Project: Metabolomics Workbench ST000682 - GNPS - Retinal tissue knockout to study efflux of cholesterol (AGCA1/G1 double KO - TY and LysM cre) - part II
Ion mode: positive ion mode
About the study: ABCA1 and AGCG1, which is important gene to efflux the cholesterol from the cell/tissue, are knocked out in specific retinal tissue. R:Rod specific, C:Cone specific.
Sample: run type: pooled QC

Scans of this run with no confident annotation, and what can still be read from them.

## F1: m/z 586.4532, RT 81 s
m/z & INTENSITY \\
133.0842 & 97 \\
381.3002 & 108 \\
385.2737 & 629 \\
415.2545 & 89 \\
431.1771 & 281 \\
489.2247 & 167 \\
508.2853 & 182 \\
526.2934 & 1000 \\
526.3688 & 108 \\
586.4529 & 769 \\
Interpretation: Ion formula probably C29H64NO10+. A better scan would help confirm this. Some main peaks are unassigned, so the spectrum may be mixed.

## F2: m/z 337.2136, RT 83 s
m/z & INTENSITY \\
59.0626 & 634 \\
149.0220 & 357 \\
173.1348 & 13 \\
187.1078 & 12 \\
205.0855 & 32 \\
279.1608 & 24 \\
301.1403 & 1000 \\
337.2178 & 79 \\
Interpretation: Reads as metal adduct ion. (p = 0.54)

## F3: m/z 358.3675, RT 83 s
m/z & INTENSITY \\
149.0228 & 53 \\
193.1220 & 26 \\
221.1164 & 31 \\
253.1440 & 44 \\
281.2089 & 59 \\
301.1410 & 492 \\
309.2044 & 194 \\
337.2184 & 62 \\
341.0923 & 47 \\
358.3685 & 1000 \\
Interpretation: Ion formula probably C22H48NO2+. Possibly formed in the source.

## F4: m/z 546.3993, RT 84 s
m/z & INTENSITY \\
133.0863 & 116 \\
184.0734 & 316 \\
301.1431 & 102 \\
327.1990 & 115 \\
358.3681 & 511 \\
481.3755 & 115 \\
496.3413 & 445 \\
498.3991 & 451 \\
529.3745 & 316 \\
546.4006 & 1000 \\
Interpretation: Mass differences fit NH3 to 529.3745.

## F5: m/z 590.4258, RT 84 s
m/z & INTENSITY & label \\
133.0871 & 89 &  \\
291.2331 & 118 & C19H31O2+ \\
358.3683 & 115 & C22H48NO2+ \\
496.3463 & 117 & C24H50NO9+ (loss of C7H10) \\
529.3722 & 172 & C29H53O8+ (loss of C2H7NO) \\
546.3973 & 528 & C29H56NO8+ (loss of C2H4O) \\
547.2822 & 222 &  \\
547.3975 & 243 &  \\
573.4004 & 245 & C31H57O9+ (loss of NH3) \\
590.4296 & 1000 & C31H60NO9+ (precursor) \\
Interpretation: Ion formula probably C31H60NO9+. (p = 0.78)

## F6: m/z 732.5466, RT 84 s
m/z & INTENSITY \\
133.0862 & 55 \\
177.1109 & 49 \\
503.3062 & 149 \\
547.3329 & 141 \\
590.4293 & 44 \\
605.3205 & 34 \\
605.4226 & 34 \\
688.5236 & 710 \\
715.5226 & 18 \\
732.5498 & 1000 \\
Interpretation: Ion formula probably C36H78NO13+. A better scan would help confirm this.

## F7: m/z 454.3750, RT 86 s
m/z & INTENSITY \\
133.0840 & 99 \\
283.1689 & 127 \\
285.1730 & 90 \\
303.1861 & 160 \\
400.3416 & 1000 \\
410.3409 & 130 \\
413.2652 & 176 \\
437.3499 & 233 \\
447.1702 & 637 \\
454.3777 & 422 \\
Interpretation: Mass differences fit NH3 to 437.3499, 3 H2O to 400.3416.

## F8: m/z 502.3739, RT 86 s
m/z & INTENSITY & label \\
283.1749 & 160 & C12H27O7+ \\
359.2057 & 180 & C18H31O7+ (loss of C9H21N) \\
400.3414 & 720 & C23H46NO4+ (loss of C4H6O3) \\
437.3518 & 205 & C26H47NO4+• \\
447.1686 & 432 &  \\
454.1605 & 237 &  \\
454.3701 & 330 &  \\
485.2910 & 180 &  \\
485.3461 & 474 & C27H49O7+ (loss of NH3) \\
502.3739 & 1000 & C27H52NO7+ (precursor) \\
Interpretation: Ion formula probably C27H52NO7+. (p = 0.59).
Possible structures for C27H48O7 [M+NH4]+ (probability): CCCCCCCCCc1ccc(OCCOCCOCCOCCOCCOCCO)cc1 20% | CCCCCCCCCc1ccccc1OCCOCCOCCOCCOCCOCCO 6% | not listed 74%

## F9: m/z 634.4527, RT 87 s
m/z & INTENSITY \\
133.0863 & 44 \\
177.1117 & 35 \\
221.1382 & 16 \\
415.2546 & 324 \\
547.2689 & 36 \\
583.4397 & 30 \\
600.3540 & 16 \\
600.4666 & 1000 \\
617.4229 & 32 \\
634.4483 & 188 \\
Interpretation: Ion formula probably C33H64NO10+. A better scan would help confirm this. Some main peaks are unassigned, so the spectrum may be mixed.

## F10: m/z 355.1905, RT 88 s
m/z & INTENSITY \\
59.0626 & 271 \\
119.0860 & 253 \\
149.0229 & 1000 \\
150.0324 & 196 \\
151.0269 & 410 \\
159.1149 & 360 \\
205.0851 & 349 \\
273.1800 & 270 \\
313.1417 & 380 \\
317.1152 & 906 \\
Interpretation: Ion formula probably C22H27O4+.

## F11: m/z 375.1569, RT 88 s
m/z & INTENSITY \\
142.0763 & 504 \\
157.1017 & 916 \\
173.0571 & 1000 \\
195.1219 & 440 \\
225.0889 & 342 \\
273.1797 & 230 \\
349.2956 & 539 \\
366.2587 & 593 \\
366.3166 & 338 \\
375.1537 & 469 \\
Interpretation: Low-mass fragments fit 157.1017 C12H13+.

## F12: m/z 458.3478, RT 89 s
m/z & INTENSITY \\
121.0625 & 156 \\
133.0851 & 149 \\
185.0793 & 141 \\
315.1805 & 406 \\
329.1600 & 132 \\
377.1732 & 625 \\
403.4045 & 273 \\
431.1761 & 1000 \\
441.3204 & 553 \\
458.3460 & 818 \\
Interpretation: The ion is C25H48NO6+. A better scan would help confirm this. Some main peaks are unassigned, so the spectrum may be mixed.

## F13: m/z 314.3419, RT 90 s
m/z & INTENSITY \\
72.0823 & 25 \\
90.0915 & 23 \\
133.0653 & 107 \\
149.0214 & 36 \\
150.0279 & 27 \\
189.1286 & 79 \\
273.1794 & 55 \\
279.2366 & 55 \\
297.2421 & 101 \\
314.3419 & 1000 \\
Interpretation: Low-mass fragments fit 90.0915 C4H12NO+.

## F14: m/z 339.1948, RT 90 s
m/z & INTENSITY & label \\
133.0650 & 532 & C9H9O+ \\
189.1275 & 1000 & C13H17O+ (loss of C9H10O2) \\
240.2696 & 87 &  \\
273.1802 & 25 &  \\
279.2311 & 25 &  \\
297.2462 & 64 &  \\
314.2695 & 30 &  \\
314.3415 & 657 &  \\
332.3307 & 499 &  \\
339.1966 & 42 & C22H27O3+ (precursor) \\
Interpretation: Ion formula probably C22H27O3+. (p = 0.83)

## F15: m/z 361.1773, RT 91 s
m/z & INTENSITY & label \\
133.0648 & 427 & C9H9O+ \\
189.1267 & 1000 & C13H17O+ (loss of C9H9NaO2) \\
240.2711 & 67 &  \\
273.1815 & 39 &  \\
297.2383 & 29 &  \\
314.3428 & 463 &  \\
332.3314 & 387 &  \\
339.1949 & 86 &  \\
339.2548 & 69 &  \\
361.1778 & 433 & C22H26NaO3+ (precursor) \\
Interpretation: Ion formula probably C22H26NaO3+. Another ion of the same compound would help confirm this. (p = 0.81)

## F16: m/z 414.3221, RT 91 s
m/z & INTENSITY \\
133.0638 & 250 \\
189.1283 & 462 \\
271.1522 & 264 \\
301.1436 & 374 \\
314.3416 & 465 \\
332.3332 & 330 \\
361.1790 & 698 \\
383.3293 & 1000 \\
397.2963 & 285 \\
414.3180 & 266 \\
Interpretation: Mass differences fit NH3 to 397.2963.

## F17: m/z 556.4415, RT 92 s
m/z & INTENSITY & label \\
89.0610 & 40 &  \\
133.0861 & 110 & C6H13O3+ \\
177.1125 & 64 & C8H17O4+ \\
184.0736 & 19 &  \\
221.1384 & 18 & C10H21O5+ \\
371.2285 & 395 & C16H35O9+ (loss of C12H27N) \\
522.3574 & 66 &  \\
535.2692 & 45 &  \\
539.4176 & 65 & C28H59O9+ (loss of NH3) \\
556.4426 & 1000 & C28H62NO9+ (precursor) \\
Interpretation: [M+NH4]+ of C28H58O9; probably Octaethylene glycol monododecyl ether, CCCCCCCCCCCCOCCOCCOCCOCCOCCOCCOCCOCCO or a near isomer. Class: Organooxygen compounds. (p = 0.70).
Possible structures for C28H58O9 [M+NH4]+ (probability): Octaethylene glycol monododecyl ether, CCCCCCCCCCCCOCCOCCOCCOCCOCCOCCOCCOCCO 70% | not listed 30%

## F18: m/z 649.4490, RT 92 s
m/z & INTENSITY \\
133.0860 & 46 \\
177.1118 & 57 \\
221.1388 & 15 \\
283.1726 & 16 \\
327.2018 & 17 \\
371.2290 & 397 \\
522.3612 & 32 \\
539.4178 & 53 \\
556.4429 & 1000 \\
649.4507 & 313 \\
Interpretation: Ion formula probably C32H66NaO11+. Another ion of the same compound would help confirm this. Some main peaks are unassigned, so the spectrum may be mixed.

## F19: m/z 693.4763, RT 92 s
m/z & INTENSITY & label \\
177.1120 & 17 &  \\
283.1743 & 15 &  \\
327.2051 & 19 &  \\
371.2271 & 326 & C16H35O9+ \\
522.3500 & 12 &  \\
535.2952 & 14 &  \\
539.4170 & 62 & C28H59O9+ (loss of C6H11NaO3) \\
556.4434 & 1000 &  \\
649.4509 & 726 &  \\
693.4734 & 458 & C34H70NaO12+ (precursor) \\
Interpretation: Ion formula probably C34H70NaO12+. Another ion of the same compound would help confirm this. (p = 0.69)

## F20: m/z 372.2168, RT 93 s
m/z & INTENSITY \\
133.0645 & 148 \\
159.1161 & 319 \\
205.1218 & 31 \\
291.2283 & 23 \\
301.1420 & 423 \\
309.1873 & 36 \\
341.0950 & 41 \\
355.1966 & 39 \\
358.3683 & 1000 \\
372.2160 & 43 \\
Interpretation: Ion C22H30NO4+, likely [M+NH4]+ of C22H26O4; structure open. Some main peaks are unassigned, so the spectrum may be mixed.

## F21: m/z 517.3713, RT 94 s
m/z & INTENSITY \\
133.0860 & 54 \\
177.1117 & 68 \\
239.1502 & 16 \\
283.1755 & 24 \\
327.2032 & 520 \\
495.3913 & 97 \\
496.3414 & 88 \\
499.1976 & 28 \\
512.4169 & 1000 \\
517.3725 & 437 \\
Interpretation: The ion is C26H54NaO8+. Another ion of the same compound would help confirm this. Some main peaks are unassigned, so the spectrum may be mixed.

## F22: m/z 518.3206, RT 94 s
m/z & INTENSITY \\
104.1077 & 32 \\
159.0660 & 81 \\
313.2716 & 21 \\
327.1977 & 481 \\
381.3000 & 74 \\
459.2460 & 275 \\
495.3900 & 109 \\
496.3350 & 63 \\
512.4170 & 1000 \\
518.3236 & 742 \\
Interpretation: The ion is C24H50NNaO7P+. A better scan would help confirm this.

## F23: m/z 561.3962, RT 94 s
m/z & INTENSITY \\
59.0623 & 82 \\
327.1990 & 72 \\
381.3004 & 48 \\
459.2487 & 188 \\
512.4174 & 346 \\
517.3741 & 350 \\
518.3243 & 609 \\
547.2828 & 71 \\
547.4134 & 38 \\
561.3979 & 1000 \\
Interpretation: Ion formula probably C28H58NaO9+. A better scan would help confirm this.

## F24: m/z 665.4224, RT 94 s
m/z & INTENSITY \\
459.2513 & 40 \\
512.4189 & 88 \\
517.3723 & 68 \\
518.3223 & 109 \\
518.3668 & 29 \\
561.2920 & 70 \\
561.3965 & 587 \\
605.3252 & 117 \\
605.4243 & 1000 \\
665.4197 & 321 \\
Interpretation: Ion formula probably C32H66KO11+. Another ion of the same compound would help confirm this.

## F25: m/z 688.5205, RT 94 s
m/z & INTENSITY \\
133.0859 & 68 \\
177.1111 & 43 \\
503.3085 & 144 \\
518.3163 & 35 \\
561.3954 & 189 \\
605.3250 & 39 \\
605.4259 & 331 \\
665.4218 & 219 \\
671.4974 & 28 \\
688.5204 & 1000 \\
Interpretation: Ion formula probably C34H74NO12+. A better scan would help confirm this.

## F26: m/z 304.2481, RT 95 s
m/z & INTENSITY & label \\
69.0708 & 457 & C5H9+ \\
111.1165 & 534 & C8H15+ (loss of C8H19NO4) \\
199.1686 & 1000 & C12H23O2+ (loss of C4H11NO2) \\
261.1207 & 246 &  \\
261.2072 & 108 & C14H29O4+ (loss of C2H5N) \\
273.2060 & 227 & C15H29O4+ (loss of CH5N) \\
287.1181 & 148 &  \\
287.1473 & 239 &  \\
287.2191 & 484 &  \\
304.2458 & 189 & C16H34NO4+ (precursor) \\
Interpretation: [M+NH4]+ of C16H30O4; best candidate, uncertain: 2,2,4-Trimethyl-1,3-pentadienol diisobutyrate, CC(C)C(=O)OCC(C)(C)C(OC(=O)C(C)C)C(C)C. A better scan would help confirm this. (p = 0.54).
Possible structures for C16H30O4 [M+NH4]+ (probability): 2,2,4-Trimethyl-1,3-pentadienol diisobutyrate, CC(C)C(=O)OCC(C)(C)C(OC(=O)C(C)C)C(C)C 54% | 2,4,4-trimethylpentane-1,3-diyl bis(2-methylpropanoate), CC(C)C(=O)OCC(C)C(OC(=O)C(C)C)C(C)(C)C 4% | not listed 42%

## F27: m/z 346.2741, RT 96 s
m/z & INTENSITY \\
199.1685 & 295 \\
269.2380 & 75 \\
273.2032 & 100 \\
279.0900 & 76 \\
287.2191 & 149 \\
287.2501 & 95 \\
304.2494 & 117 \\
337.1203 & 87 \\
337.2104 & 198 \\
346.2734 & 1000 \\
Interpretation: Ion formula probably C22H36NO2+.

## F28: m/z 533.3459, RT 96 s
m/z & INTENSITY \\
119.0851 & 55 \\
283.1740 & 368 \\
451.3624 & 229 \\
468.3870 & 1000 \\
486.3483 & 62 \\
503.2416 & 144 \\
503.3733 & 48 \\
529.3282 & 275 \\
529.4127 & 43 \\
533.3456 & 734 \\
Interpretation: Ion formula probably C26H54KO8+. Another ion of the same compound would help confirm this. Some main peaks are unassigned, so the spectrum may be mixed.

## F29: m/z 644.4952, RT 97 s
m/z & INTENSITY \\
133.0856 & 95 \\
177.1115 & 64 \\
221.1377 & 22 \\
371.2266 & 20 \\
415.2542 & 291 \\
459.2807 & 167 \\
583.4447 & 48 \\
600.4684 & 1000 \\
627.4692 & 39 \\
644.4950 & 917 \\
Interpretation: Ion C32H70NO11+, likely [M+NH4]+ of C32H66O11; structure open.

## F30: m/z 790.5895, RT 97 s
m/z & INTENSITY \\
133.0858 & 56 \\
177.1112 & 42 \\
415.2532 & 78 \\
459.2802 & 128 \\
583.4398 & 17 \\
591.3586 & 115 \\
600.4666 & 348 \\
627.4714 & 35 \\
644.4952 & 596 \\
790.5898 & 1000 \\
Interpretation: Ion formula probably C39H84NO14+. This spectrum alone may not be enough to confirm it.
